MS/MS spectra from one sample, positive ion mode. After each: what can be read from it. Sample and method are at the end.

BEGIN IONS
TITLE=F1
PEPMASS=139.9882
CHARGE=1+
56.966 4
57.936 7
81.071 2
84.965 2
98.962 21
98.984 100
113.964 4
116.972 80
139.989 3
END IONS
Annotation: Likely inorganic or metal-containing ion. Confidence 0.80. RT = 8.4 min

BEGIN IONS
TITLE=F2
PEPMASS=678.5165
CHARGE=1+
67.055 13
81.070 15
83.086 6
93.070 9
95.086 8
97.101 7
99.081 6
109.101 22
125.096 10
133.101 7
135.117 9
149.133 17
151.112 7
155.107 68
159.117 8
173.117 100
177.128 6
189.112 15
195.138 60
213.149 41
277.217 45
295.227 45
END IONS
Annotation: Ion C36H72NO10+, likely [M+NH4]+ of C36H68O10; structure open. Confidence 0.75. RT = 8.2 min.
Peak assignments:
  295.227 C18H31O3+
  277.217 C18H29O2+
  213.149 C12H21O3+
  195.138 C12H19O2+
  189.112 C9H17O4+
  177.128 C12H17O+
  173.117 C9H17O3+
  159.117 C12H15+
  155.107 C9H15O2+
  151.112 C10H15O+
  149.133 C11H17+
  125.096 C8H13O+
  109.101 C8H13+
  99.081 C6H11O+
  97.101 C7H13+
  95.086 C7H11+
  93.070 C7H9+
  83.086 C6H11+
  81.070 C6H9+
  67.055 C5H7+

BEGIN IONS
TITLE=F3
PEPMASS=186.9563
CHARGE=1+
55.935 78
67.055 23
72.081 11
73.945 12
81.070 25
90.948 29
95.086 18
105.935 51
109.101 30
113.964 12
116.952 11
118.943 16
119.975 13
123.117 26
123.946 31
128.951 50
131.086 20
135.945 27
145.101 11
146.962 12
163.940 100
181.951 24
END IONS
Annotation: Likely inorganic or metal-containing ion. Confidence 0.80. RT = 8.1 min

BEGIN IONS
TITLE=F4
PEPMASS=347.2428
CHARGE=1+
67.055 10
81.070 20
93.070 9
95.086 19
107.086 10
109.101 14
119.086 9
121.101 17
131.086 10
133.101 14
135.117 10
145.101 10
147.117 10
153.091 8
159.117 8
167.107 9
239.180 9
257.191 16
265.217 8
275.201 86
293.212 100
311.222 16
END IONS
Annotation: Ion C18H35O6+, likely [M+H]+ of C18H34O6; structure open. Class: Fatty Acyls. Confidence 1.00. RT = 8.0 min.
Peak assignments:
  311.222 C18H31O4+
  293.212 C18H29O3+
  275.201 C18H27O2+
  265.217 C17H29O2+
  257.191 C18H25O+
  167.107 C10H15O2+
  159.117 C12H15+
  153.091 C9H13O2+
  147.117 C11H15+
  145.101 C11H13+
  131.086 C10H11+
  119.086 C9H11+
  109.101 C8H13+
  107.086 C8H11+
  95.086 C7H11+
  93.070 C7H9+
  81.070 C6H9+
  67.055 C5H7+
Structure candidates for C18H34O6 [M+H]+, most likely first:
  Phloionic acid, O=C(O)CCCCCCCC(O)C(O)CCCCCCCC(=O)O 0.30
  something else 0.70

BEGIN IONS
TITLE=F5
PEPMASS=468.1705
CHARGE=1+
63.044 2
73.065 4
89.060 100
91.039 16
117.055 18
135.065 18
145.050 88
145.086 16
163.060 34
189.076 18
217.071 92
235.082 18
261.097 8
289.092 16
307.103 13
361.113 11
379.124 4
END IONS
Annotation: Tentative formulas, best first: C18H30NO13+ (score 0.63, explains 100%). Under C18H30NO13+: main product ions: 379.124 C15H23O11+, 361.113 C15H21O10+, 307.103 C12H19O9+, 289.092 C12H17O8+, 261.097 C11H17O7+, 235.082 C9H15O7+, 217.071 C9H13O6+, 189.076 C8H13O5+, 163.060 C6H11O5+, 145.086 C7H13O3+, 145.050 C6H9O4+, 135.065 C5H11O4+, 117.055 C5H9O3+, 91.039 C3H7O3+, 89.060 C4H9O2+. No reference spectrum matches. RT = 7.9 min

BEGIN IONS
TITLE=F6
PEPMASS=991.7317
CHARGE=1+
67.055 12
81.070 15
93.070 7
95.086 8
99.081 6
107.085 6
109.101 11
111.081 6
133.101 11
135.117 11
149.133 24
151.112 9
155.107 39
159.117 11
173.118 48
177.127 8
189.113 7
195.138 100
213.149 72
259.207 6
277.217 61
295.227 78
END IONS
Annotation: Fragments with one fitting formula: 173.118 C9H17O3+, 159.117 C12H15+, 155.107 C9H15O2+, 151.112 C10H15O+, 149.133 C11H17+, 111.081 C7H11O+, 109.101 C8H13+, 107.085 C8H11+, 99.081 C6H11O+, 95.086 C7H11+, 93.070 C7H9+, 81.070 C6H9+, 67.055 C5H7+. No confident formula. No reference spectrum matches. RT = 8.2 min

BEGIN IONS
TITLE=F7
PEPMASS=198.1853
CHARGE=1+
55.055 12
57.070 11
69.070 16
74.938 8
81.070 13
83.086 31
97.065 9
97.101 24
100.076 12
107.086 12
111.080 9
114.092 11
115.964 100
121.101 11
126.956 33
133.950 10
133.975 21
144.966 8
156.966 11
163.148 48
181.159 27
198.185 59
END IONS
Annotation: Best ion formula, uncertain: C12H24NO+. Confidence 0.53. RT = 8.1 min.
Peak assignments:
  198.185 C12H24NO+ (precursor)
  181.159 C12H21O+
  163.148 C12H19+
  114.092 C6H12NO+
  111.080 C7H11O+
  107.086 C8H11+
  100.076 C5H10NO+
  97.101 C7H13+
  97.065 C6H9O+
  83.086 C6H11+
  81.070 C6H9+
  69.070 C5H9+
  57.070 C4H9+
  55.055 C4H7+

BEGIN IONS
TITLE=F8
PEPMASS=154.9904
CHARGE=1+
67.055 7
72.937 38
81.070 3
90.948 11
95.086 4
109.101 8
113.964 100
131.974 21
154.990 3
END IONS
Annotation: Likely inorganic or metal-containing ion. Confidence 0.80. RT = 8.0 min

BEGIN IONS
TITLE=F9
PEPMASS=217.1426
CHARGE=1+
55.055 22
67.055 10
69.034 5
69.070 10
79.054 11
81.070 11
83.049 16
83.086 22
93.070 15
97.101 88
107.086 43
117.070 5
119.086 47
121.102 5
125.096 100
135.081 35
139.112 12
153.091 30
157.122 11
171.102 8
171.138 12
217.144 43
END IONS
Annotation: Tentatively azelaic acid monoethyl ester, CCOC(=O)CCCCCCCC(=O)O (C11H20O4, [M+H]+). Confidence 0.52. RT = 8.4 min.
Peak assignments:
  217.144 C11H21O4+ (precursor)
  171.138 C10H19O2+
  171.102 C9H15O3+
  157.122 C9H17O2+
  153.091 C9H13O2+
  139.112 C9H15O+
  135.081 C9H11O+
  125.096 C8H13O+
  119.086 C9H11+
  117.070 C9H9+
  107.086 C8H11+
  97.101 C7H13+
  93.070 C7H9+
  83.086 C6H11+
  83.049 C5H7O+
  81.070 C6H9+
  79.054 C6H7+
  69.070 C5H9+
  69.034 C4H5O+
  67.055 C5H7+
  55.055 C4H7+
Structure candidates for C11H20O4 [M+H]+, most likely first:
  azelaic acid monoethyl ester, CCOC(=O)CCCCCCCC(=O)O 0.52
  Undecanedioic acid, O=C(O)CCCCCCCCCC(=O)O 0.03
  something else 0.45

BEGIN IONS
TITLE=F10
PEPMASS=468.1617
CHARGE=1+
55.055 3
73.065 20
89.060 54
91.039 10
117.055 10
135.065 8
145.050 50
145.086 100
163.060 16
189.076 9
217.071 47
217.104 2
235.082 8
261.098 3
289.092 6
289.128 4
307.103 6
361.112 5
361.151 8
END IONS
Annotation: Fragments with one fitting formula: 163.060 C6H11O5+, 145.086 C7H13O3+, 145.050 C6H9O4+, 135.065 C5H11O4+, 117.055 C5H9O3+, 91.039 C3H7O3+, 89.060 C4H9O2+, 73.065 C4H9O+. No confident formula. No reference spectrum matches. RT = 7.9 min

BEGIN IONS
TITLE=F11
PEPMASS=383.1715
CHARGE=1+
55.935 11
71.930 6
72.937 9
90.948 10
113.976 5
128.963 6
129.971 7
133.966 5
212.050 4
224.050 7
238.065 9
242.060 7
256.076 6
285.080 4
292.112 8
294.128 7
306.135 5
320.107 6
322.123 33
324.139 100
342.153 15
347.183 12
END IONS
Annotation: Likely iron adduct ion: FeC16H34NO4Na+. Confidence 0.53. RT = 8.5 min

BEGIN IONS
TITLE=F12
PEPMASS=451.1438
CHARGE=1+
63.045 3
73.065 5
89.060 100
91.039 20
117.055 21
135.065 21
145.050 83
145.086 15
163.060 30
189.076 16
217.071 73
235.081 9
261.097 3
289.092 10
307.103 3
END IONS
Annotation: Best ion formula, uncertain: C18H27O13+. Another ion of the same compound would help confirm this. Confidence 0.67. RT = 7.9 min.
Peak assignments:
  289.092 C12H17O8+
  235.081 C9H15O7+
  217.071 C9H13O6+
  189.076 C8H13O5+
  163.060 C6H11O5+
  145.086 C7H13O3+
  145.050 C6H9O4+
  135.065 C5H11O4+
  117.055 C5H9O3+
  91.039 C3H7O3+
  89.060 C4H9O2+
  73.065 C4H9O+

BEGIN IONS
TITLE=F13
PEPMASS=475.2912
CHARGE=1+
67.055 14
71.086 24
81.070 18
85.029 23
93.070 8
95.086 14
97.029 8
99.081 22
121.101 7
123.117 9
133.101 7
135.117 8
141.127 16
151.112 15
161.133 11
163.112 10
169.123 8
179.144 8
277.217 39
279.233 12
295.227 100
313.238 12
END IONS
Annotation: Best ion formula, uncertain: C24H43O9+. Confidence 0.76. RT = 8.0 min.
Peak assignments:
  313.238 C18H33O4+
  295.227 C18H31O3+
  279.233 C18H31O2+
  277.217 C18H29O2+
  179.144 C12H19O+
  169.123 C10H17O2+
  163.112 C11H15O+
  161.133 C12H17+
  151.112 C10H15O+
  141.127 C9H17O+
  123.117 C9H15+
  99.081 C6H11O+
  97.029 C5H5O2+
  95.086 C7H11+
  93.070 C7H9+
  85.029 C4H5O2+
  81.070 C6H9+
  71.086 C5H11+
  67.055 C5H7+

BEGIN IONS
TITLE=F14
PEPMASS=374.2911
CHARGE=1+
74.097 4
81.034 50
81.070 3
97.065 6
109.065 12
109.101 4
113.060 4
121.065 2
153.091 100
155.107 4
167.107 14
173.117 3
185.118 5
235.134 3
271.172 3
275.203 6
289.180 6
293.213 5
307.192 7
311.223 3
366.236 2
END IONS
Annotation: Best ion formula, uncertain: C20H40NO5+. A better scan would help confirm this. Confidence 0.59. RT = 8.0 min.
Peak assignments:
  293.213 C18H29O3+
  185.118 C10H17O3+
  167.107 C10H15O2+
  153.091 C9H13O2+
  113.060 C6H9O2+
  109.101 C8H13+
  109.065 C7H9O+
  97.065 C6H9O+
  81.034 C5H5O+
  74.097 C4H12N+

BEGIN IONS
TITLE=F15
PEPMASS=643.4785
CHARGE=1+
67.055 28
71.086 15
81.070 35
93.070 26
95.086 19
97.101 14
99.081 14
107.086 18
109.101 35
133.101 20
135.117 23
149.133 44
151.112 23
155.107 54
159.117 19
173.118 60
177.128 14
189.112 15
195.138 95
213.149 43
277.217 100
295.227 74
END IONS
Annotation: Best ion formula, uncertain: C36H67O9+. Another ion of the same compound would help confirm this. Confidence 0.87. RT = 8.2 min.
Peak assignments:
  295.227 C18H31O3+
  277.217 C18H29O2+
  213.149 C12H21O3+
  195.138 C12H19O2+
  189.112 C9H17O4+
  177.128 C12H17O+
  173.118 C9H17O3+
  159.117 C12H15+
  155.107 C9H15O2+
  151.112 C10H15O+
  149.133 C11H17+
  109.101 C8H13+
  107.086 C8H11+
  99.081 C6H11O+
  97.101 C7H13+
  95.086 C7H11+
  93.070 C7H9+
  81.070 C6H9+
  71.086 C5H11+
  67.055 C5H7+

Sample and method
Acquired on: Q Exactive
Sample: method: reverse phase C18, positive ESI, Q Exactive; material: Pickles; extract: methanol-water 1:1
Project: Burger ingredients common human diet
